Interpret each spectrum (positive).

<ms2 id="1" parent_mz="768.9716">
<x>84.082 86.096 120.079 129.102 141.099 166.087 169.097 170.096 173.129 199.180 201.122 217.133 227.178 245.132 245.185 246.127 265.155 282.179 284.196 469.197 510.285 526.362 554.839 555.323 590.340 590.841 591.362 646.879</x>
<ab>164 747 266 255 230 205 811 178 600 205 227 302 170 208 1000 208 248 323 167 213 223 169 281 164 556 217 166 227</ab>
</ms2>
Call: Small ions: 86.096 C5H12N+, 84.082 C5H10N+. No confident formula. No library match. Retention time: 371 s.

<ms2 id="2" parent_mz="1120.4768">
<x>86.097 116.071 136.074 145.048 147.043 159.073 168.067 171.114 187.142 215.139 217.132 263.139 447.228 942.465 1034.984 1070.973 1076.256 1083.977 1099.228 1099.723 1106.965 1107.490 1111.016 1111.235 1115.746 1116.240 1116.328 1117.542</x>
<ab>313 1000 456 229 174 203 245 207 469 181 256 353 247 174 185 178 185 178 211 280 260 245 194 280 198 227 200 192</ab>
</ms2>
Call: Small ions: 116.071 C5H10NO2+, 86.097 C5H12N+. No confident formula. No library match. Retention time: 363 s.

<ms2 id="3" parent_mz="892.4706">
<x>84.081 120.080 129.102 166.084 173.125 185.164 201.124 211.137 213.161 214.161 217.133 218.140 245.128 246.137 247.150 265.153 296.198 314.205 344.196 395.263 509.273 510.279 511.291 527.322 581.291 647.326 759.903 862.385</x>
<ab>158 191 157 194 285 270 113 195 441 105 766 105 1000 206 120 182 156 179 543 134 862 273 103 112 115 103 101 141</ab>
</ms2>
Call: Small ions: 84.081 C5H10N+. No confident formula. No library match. Retention time: 376 s.

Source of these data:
Organism: Solanum tuberosum
Instrument: maXis Impact
Preparation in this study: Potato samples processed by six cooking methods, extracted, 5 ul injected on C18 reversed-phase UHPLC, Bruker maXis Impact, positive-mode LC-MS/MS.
Flesh color: Purple
Strain: All Blue
Method: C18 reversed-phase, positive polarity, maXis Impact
Treatment: Baked
Material: potato tuber
Study: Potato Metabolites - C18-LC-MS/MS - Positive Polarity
